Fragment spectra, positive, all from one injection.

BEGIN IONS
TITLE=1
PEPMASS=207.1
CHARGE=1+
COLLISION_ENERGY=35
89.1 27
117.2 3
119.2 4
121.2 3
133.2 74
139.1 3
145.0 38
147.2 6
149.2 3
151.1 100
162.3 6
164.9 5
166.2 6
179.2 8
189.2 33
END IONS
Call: Best ion formula, uncertain: C11H15N2O2+. This ion alone may not settle the call. tR 909 s.

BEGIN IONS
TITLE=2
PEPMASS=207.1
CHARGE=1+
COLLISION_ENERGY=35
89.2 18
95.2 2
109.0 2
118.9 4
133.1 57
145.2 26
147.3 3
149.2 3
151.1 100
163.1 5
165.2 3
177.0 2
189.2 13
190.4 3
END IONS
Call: Best ion formula, uncertain: C11H15N2O2+. This ion alone may not settle the call. tR 910 s.

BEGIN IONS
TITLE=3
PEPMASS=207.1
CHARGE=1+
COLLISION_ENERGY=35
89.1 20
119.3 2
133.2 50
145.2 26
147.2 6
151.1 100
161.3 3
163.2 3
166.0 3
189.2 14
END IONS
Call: Best ion formula, uncertain: C11H15N2O2+. This ion alone may not settle the call. tR 912 s.

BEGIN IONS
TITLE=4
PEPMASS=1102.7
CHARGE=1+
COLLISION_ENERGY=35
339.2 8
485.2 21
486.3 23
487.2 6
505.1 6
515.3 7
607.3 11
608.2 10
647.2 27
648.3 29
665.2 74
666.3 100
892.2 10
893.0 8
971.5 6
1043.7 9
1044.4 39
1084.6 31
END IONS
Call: Best ion formula, uncertain: C56H100N3O18+. This spectrum alone may not be enough to confirm it. tR 985 s.

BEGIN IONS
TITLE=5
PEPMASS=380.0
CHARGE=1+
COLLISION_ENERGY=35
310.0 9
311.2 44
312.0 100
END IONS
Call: Reads as inorganic or metal-containing ion. A better scan would help confirm this. tR 1003 s.

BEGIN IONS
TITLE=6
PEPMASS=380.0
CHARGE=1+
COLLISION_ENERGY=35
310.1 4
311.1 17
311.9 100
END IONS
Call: Reads as inorganic or metal-containing ion. A better scan would help confirm this. tR 1029 s.

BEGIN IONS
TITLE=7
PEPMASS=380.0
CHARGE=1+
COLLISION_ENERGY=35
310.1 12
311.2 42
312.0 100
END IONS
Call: Reads as inorganic or metal-containing ion. A better scan would help confirm this. tR 1031 s.

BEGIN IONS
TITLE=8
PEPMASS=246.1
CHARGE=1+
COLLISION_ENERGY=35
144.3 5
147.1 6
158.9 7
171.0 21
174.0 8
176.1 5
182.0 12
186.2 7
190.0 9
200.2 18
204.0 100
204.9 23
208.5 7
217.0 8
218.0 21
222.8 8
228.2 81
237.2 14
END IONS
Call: Best ion formula, uncertain: C13H16N3O2+. This spectrum alone may not be enough to confirm it. tR 1058 s.

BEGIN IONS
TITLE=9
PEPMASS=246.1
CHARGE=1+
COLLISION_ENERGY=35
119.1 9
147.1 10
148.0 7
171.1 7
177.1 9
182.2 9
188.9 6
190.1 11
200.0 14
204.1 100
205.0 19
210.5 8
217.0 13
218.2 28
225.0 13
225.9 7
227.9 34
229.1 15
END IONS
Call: Best ion formula, uncertain: C13H16N3O2+. This spectrum alone may not be enough to confirm it. tR 1059 s.

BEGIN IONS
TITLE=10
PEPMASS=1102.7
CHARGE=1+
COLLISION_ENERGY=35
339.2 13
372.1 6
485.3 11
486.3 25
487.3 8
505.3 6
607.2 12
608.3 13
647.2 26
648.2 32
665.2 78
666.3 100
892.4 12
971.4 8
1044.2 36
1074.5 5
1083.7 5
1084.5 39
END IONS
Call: Best ion formula, uncertain: C56H100N3O18+. This spectrum alone may not be enough to confirm it. tR 1079 s.

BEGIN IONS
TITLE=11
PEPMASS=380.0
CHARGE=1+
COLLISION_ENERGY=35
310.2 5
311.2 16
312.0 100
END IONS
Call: Reads as inorganic or metal-containing ion. A better scan would help confirm this. tR 1088 s.

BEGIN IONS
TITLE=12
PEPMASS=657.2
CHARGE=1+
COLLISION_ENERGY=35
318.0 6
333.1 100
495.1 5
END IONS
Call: Best ion formula, uncertain: C28H33O18+. A better scan would help confirm this. tR 1247 s.

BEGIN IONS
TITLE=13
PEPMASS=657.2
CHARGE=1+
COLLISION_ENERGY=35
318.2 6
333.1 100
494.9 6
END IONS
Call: Best ion formula, uncertain: C28H33O18+. A better scan would help confirm this. tR 1250 s.

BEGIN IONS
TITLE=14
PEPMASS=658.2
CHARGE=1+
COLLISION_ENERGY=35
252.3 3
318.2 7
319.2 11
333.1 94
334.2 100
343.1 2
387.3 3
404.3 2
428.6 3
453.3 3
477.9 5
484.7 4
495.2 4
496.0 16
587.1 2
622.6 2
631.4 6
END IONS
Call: Best ion formula, uncertain: C28H33O18+. The selected precursor is its M+1 isotope peak. tR 1251 s.

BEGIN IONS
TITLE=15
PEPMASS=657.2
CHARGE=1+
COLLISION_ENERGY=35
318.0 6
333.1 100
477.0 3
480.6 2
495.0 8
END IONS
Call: Best ion formula, uncertain: C28H33O18+. A better scan would help confirm this. tR 1252 s.

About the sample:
Study organism: Spinacia oleracea
Mass spectrometer: LTQ-FT (Thermo Fisher Scientific)
Run details: cultivar: Kurohaminstarland; tissue: leaf; organism: Spinacia oleracea
